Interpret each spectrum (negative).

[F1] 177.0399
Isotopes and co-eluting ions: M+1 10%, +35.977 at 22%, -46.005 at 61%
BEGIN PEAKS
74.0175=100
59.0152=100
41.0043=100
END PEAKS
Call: Best ion formula, uncertain: C6H9O6-. This scan alone may not settle the call. RT 5.9 min.
Assigned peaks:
59.0152 = C2H3O2-
41.0043 = C2HO-

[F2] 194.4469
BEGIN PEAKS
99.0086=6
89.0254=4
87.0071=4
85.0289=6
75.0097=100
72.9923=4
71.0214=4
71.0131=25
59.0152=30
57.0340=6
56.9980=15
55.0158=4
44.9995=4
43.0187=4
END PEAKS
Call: No confident match or formula. The spectrum may be mixed. RT 5.9 min.

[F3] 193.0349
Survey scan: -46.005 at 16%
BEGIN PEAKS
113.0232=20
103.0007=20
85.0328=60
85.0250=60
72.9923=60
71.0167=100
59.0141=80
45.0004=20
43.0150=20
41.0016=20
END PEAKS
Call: Composition C6H9O7-; not identified further. This scan alone may not settle the call. Much of the strong signal is not assigned to this ion. RT 6.0 min.

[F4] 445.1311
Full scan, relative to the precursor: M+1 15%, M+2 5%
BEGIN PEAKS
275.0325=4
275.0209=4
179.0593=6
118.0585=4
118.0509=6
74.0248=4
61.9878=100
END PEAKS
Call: No confident match or formula. RT 6.0 min.

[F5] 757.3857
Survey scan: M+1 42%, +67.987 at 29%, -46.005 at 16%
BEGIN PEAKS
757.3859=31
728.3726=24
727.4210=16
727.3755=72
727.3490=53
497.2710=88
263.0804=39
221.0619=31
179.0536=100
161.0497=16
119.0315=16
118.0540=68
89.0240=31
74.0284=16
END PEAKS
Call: Tentative formulas, best first: C48H54FN2O3S- (score 0.16, explains 93%). Losses from the precursor: CH2O to 727.3755. Low-mass fragments fit 89.0240 C3H5O3-. Possible markers: 89.0240 (lactate). RT 6.0 min.

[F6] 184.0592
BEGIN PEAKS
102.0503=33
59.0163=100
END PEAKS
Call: Best ion formula, uncertain: C6H11NNaO4-. This ion alone may not settle the call. Much of the strong signal is not assigned to this ion. The spectrum may be mixed. RT 6.0 min.

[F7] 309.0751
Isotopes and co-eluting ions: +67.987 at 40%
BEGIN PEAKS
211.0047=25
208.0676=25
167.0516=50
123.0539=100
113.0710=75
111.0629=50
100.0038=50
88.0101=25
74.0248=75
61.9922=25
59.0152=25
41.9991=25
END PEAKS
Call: Tentative formulas, best first: C13H14ClN4O3- (score 0.08, explains 91%). Low-mass fragments fit 100.0038 C3H2NO3-, 74.0248 C2H4NO2-, 59.0152 C2H3O2-. Possible markers: 74.0248 (glycinate). RT 6.0 min.

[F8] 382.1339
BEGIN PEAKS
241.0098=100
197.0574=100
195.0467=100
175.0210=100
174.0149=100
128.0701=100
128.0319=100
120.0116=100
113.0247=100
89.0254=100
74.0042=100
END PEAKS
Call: Tentatively Gal.beta.1-4GlcNAc, CC(=O)NC1C(O)OC(CO)C(OC2OC(CO)C(O)C(O)C2O)C1O or a related isomer (C14H25NO11, [M-H]-). This scan alone may not settle the call. RT 6.0 min.
Assigned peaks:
195.0467 = C13H7O2-
128.0701 = C6H10NO2-
113.0247 = C5H5O3-
89.0254 = C3H5O3-
Possible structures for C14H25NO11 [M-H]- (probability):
33% Gal.beta.1-4GlcNAc, CC(=O)NC1C(O)OC(CO)C(OC2OC(CO)C(O)C(O)C2O)C1O
6% Glycan Lacto-N-biose, CC(=O)NC1C(O)OC(CO)C(O)C1OC1OC(CO)C(O)C(O)C1O
61% not listed

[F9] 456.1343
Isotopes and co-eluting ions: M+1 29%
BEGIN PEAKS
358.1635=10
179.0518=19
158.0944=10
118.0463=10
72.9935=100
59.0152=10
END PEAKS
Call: Tentative formulas, best first: C20H26NO9S- (score 0.31, explains 100%). Low-mass fragments fit 72.9935 C2HO3-, 59.0152 C2H3O2-. RT 6.0 min.

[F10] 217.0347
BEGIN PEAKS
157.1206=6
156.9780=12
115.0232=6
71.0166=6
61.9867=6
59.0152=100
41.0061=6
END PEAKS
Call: Best ion formula, uncertain: C6H10NaO7-. This ion alone may not settle the call. RT 6.0 min.
Assigned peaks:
59.0152 = C2H3O2-

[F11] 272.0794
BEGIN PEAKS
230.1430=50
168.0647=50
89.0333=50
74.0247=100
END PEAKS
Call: Best ion formula, uncertain: C11H14NO7-. This ion alone may not settle the call. RT 6.0 min.
Assigned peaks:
168.0647 = C8H10NO3-
74.0247 = C2H4NO2-

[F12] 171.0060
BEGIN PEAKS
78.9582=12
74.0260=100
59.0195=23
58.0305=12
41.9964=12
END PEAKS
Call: Best ion formula, uncertain: C3H8O6P-. Much of the strong signal is not assigned to this ion. The spectrum may be mixed. RT 6.0 min.

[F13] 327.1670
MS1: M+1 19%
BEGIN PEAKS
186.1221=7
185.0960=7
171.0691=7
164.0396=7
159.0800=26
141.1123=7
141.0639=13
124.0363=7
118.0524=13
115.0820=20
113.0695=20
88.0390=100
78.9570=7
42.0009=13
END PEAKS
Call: Likely formula C14H24N4O5 ([M-H]-, ion C14H23N4O5-). RT 6.0 min.
Assigned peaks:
118.0524 = C4H8NO3-

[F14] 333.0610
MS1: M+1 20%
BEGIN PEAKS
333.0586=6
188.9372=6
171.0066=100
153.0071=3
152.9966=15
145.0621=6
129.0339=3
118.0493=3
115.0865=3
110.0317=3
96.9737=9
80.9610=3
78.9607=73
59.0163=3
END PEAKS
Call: Losses from the precursor: C6H10O5 to 171.0066, C6H12O6 to 152.9966. RT 6.0 min.

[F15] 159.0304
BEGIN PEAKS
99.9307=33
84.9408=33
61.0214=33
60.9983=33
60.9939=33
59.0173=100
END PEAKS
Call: Best ion formula, uncertain: C6H7O5-. Much of the strong signal is not assigned to this ion. RT 6.0 min.

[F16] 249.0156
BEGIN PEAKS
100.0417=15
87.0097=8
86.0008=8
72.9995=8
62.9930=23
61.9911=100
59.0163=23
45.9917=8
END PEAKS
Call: Low-mass fragments fit 87.0097 C3H3O3-. The spectrum may be mixed. RT 6.0 min.

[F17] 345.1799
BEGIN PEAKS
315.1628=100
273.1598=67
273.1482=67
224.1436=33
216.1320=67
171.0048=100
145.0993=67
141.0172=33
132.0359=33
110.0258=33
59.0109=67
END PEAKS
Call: Best ion formula, uncertain: C14H25N4O6-. This ion alone may not settle the call. RT 6.0 min.
Assigned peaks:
273.1482 = C12H21N2O5- loss of C2H4N2O
171.0048 = C5H3N2O5-
145.0993 = C6H13N2O2-
110.0258 = C5H4NO2-

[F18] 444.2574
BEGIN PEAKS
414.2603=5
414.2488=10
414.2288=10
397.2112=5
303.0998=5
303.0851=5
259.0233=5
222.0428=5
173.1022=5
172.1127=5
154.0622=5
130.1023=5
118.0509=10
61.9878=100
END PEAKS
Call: Low-mass fragments fit 118.0509 C4H8NO3-. The spectrum may be mixed. RT 6.0 min.

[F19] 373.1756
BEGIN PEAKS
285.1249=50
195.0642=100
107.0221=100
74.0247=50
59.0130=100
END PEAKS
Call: Likely formula C14H24N4O5 ([M+HCOO]-, ion C15H25N4O7-). This ion alone may not settle the call. RT 6.0 min.
Assigned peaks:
74.0247 = C2H4NO2-
59.0130 = C2H3O2-

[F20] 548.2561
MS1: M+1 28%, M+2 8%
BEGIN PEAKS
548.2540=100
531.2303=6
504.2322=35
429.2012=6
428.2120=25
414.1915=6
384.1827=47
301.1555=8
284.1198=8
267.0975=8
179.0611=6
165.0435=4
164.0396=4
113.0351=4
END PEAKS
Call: Tentative formulas, best first: C31H38N3O4S- (score 0.09, explains 100%). Losses from the precursor: NH3 to 531.2303. RT 6.0 min.

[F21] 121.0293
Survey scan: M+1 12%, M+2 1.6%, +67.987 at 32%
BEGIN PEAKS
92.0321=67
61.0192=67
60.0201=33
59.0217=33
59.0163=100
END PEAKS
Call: Best ion formula, uncertain: C7H5O2-. Much of the strong signal is not assigned to this ion. RT 6.1 min.

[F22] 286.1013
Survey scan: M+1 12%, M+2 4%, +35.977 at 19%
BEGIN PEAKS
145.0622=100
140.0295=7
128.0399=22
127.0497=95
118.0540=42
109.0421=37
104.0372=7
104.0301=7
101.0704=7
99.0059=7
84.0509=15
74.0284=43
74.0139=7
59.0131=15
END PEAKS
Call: Low-mass fragments fit 101.0704 C4H9N2O-, 59.0131 C2H3O2-. RT 6.1 min.

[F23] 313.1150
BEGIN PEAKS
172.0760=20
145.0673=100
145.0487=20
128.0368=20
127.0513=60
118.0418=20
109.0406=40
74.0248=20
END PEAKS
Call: Tentative formulas, best first: C12H17N4O6- (score 0.40, explains 100%). Low-mass fragments fit 74.0248 C2H4NO2-. Possible markers: 74.0248 (glycinate). The spectrum may be mixed. RT 6.1 min.

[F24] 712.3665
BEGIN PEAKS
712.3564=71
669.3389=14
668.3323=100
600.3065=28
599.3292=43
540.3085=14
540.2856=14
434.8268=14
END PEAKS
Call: Tentative formulas, best first: C46H50NO6- (score 0.10, explains 90%). The spectrum may be mixed. RT 6.1 min.

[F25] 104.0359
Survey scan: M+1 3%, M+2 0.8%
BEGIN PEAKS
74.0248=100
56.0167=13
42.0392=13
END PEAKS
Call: Likely formula C3H7NO3 ([M-H]-, ion C3H6NO3-). RT 6.1 min.
Assigned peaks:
74.0248 = C2H4NO2- loss of CH2O
Possible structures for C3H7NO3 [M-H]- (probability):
16% SERINE, NC(CO)C(=O)O
84% not listed

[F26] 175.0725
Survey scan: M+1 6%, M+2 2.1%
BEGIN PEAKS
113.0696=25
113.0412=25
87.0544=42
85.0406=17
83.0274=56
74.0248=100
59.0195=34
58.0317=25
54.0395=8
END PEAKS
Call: Composition C6H11N2O4-; not identified further. This scan alone may not settle the call. RT 6.1 min.

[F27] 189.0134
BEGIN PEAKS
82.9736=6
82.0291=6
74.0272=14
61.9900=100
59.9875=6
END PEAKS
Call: Tentative formulas, best first: C5H5N2O6- (score 0.18, explains 48%). The spectrum may be mixed. RT 6.1 min.

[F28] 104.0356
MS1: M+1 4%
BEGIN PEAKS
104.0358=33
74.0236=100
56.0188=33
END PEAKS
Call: Likely formula C3H7NO3 ([M-H]-, ion C3H6NO3-). RT 6.1 min.
Assigned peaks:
104.0358 = precursor
74.0236 = C2H4NO2- loss of CH2O
Possible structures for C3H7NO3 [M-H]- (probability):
16% SERINE, NC(CO)C(=O)O
84% not listed

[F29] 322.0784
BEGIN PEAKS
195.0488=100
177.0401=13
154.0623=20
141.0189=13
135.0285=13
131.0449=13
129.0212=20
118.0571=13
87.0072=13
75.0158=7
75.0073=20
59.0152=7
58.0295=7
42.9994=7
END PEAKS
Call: Low-mass fragments fit 87.0072 C3H3O3-, 75.0073 C2H3O3-, 59.0152 C2H3O2-, 58.0295 C2H4NO-. RT 6.1 min.

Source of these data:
Species: Homo sapiens
MS platform: ABI Sciex 6600 TripleTOF
Study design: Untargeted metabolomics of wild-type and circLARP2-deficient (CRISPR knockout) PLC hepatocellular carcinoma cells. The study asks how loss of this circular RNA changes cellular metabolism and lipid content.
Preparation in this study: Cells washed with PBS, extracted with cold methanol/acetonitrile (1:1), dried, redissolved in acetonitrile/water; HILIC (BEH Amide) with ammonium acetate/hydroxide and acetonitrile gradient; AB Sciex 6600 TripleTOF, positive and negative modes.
Sample: material: Cultured cells; strain: PLC/PRF/5 (PLC) hepatocellular carcinoma cell line; genotype: circLARP2 knockout; chromatography: HILIC; ACQUITY UPLC BEH Amide (100 x 2.1mm,1.7um)
Data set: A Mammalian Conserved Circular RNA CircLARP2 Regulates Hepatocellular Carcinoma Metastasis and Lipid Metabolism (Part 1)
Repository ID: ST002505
